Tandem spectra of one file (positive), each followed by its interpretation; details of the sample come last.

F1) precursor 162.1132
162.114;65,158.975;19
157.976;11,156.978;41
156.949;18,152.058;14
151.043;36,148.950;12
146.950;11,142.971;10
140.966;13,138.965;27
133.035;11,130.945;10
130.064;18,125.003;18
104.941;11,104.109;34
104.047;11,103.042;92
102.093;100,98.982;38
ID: Ion formula probably C7H16NO3+. This scan alone may not settle the call. Some main peaks are unassigned, so the spectrum may be mixed. RT 18 s.

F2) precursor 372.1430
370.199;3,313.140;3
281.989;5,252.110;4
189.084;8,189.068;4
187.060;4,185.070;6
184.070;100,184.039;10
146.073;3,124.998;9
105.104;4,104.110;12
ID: The ion is C13H27NO9P+. This scan alone may not settle the call. RT 23 s.

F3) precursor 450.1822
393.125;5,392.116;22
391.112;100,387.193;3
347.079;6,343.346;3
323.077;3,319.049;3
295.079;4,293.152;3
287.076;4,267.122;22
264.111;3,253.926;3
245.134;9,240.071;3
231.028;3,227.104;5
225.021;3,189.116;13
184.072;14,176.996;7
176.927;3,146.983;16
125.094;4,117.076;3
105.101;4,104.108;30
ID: Probably LPC 9:1;O2, C17H34NO9P, as [M+Na]+. This scan alone may not settle the call. RT 173 s.
Annotated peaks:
104.108 C5H14NO+
146.983 C4H4O4P+
245.134 C10H22NaO5+
391.112 C14H25NaO9P+ (loss of C3H9N)
393.125 C14H27NaO9P+ (loss of C3H7N)

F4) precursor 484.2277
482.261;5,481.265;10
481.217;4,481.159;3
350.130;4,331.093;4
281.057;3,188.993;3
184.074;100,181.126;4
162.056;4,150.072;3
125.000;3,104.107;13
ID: Ion C20H39NO10P+, likely [M+H]+ of C20H38NO10P; structure open. RT 184 s.
Chance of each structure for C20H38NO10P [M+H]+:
0.04 CCCCCC(=O)OCC(COP(=O)([O-])OCC[N+](C)(C)C)OC(=O)CCCCC(=O)O (in silico)
0.04 CCCCCCC(=O)OCC(COP(=O)([O-])OCC[N+](C)(C)C)OC(=O)CCCC(=O)O (in silico)
0.03 CCCCCC(=O)OC(COC(=O)CCCCC(=O)O)COP(=O)([O-])OCC[N+](C)(C)C (in silico)
0.89 none of these
Annotated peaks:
104.107 C5H14NO+

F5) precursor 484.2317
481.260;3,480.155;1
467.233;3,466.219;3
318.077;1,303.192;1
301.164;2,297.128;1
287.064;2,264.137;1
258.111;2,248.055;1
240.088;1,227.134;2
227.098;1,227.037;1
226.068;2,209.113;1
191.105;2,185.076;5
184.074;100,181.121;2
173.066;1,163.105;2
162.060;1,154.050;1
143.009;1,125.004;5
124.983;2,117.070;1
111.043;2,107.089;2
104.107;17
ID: Tentatively the lipid PC 12:1;O2 (C20H38NO10P, [M+H]+). This scan alone may not settle the call. RT 188 s.
Annotated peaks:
104.107 C5H14NO+

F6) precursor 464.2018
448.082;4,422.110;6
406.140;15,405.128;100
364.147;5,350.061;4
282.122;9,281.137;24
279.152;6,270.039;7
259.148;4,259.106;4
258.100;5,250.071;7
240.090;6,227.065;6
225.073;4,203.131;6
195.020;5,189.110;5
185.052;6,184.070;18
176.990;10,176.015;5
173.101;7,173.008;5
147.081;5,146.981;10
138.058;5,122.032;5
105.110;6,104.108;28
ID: Ion formula probably C18H36NNaO9P+. RT 203 s.
Chance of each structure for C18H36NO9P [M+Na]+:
0.11 COC(=O)CCCCCCCC(=O)OCC(O)COP(=O)([O-])OCC[N+](C)(C)C (in silico)
0.89 none of these
Annotated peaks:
104.108 C5H14NO+
146.981 C2H5NaO4P+
147.081 C10H11O+
173.008 C6H5O6+
176.015 C3H7NNaO6+
225.073 C9H14NaO5+
250.071 C12H12NO5+
259.106 C10H21NaO4P+
270.039 C7H13NO8P+
282.122 C12H22NNaO3P+
350.061 C10H18NNaO9P+
364.147 C13H28NNaO7P+
405.128 C15H27NaO9P+ (loss of C3H9N)

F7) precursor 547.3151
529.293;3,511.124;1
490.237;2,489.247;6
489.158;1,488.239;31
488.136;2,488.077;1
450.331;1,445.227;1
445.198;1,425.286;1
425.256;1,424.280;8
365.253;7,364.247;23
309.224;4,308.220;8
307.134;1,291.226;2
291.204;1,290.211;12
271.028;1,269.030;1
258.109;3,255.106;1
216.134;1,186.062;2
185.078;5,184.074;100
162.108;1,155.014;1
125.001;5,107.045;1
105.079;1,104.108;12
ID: Mass differences fit C3H9N to 488.239. Fragments with one fitting formula: 104.108 C5H14NO+. RT 212 s.

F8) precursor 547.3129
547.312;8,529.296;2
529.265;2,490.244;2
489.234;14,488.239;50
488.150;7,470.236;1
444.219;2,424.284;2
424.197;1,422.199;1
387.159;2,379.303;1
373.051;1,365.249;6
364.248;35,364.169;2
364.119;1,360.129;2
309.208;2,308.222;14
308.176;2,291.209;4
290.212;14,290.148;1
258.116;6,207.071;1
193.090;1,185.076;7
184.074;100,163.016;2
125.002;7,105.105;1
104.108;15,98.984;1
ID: Mass differences fit C3H9N to 488.239. Fragments with one fitting formula: 104.108 C5H14NO+. RT 215 s.

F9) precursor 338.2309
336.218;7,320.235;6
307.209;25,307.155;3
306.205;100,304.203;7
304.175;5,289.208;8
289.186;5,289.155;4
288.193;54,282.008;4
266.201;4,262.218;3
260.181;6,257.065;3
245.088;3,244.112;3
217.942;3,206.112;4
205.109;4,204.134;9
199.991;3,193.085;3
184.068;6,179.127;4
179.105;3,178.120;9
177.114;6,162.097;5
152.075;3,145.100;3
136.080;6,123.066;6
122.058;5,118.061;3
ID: Ion C19H32NO4+, likely [M+H]+ of C19H31NO4; structure open. RT 245 s.
Chance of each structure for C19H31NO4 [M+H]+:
0.22 CCCCCC(O)C=Cc1ocnc1CCCCCCC(=O)OC
0.78 none of these
Annotated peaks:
123.066 C4H11O4+
288.193 C18H26NO2+ (loss of CH6O2)
306.205 C18H28NO3+ (loss of CH4O)

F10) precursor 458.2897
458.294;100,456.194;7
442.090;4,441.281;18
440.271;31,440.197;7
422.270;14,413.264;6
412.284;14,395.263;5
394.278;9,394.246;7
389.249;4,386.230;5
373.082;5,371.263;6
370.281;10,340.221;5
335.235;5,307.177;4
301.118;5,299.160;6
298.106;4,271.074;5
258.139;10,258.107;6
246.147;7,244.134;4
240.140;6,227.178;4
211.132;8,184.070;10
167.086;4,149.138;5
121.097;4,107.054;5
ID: Mass differences fit 2 H2O to 422.270, CH2O2 to 412.284. Fragments with one fitting formula: 149.138 C5H17N4O+. RT 245 s.

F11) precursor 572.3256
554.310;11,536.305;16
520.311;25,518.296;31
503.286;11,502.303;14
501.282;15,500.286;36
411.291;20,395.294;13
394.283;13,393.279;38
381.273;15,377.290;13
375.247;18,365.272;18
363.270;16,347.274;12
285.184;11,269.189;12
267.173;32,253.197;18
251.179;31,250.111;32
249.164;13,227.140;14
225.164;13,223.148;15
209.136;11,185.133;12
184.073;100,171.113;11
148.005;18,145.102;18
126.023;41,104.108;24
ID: Mass differences fit 2 H2O to 536.305, 3 H2O to 518.296. Fragments with one fitting formula: 145.102 C11H13+. RT 246 s.

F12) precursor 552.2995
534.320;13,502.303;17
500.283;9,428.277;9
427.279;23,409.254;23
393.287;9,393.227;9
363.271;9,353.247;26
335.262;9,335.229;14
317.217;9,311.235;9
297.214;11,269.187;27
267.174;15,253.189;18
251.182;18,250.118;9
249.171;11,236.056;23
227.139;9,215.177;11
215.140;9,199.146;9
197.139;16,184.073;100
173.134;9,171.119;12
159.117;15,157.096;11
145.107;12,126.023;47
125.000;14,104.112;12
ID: Fragments with one fitting formula: 159.117 C12H15+, 145.107 C5H13N4O+. RT 247 s.

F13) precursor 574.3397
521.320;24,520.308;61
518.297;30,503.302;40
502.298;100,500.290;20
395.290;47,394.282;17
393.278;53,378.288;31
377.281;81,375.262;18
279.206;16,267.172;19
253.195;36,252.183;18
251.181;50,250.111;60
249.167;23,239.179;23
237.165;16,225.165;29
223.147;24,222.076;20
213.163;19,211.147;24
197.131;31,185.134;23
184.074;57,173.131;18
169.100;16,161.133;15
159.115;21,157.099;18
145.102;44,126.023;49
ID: Mass differences fit 3 H2O to 520.308. Candidate ion formulas, none certain: C29H52NO8S+ 0.25. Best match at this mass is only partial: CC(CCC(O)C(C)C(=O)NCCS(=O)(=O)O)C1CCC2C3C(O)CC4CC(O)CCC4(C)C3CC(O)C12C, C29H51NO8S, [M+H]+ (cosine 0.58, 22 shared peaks). RT 248 s.

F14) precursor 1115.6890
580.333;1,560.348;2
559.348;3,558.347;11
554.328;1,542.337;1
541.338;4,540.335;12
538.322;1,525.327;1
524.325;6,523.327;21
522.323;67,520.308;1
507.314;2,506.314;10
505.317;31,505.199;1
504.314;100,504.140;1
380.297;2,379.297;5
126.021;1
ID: The ion is C58H103N2O14S2+. RT 261 s.

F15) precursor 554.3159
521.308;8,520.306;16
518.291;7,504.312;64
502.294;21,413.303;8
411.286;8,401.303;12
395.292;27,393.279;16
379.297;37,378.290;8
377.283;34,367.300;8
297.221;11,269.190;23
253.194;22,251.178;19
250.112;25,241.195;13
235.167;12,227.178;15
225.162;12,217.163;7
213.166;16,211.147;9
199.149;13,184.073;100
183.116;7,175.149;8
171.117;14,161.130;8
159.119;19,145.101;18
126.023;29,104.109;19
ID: Fragments with one fitting formula: 171.117 C13H15+, 145.101 C11H13+. RT 263 s.

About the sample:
Source given for the study: animalia
MS platform: maXis
Preparation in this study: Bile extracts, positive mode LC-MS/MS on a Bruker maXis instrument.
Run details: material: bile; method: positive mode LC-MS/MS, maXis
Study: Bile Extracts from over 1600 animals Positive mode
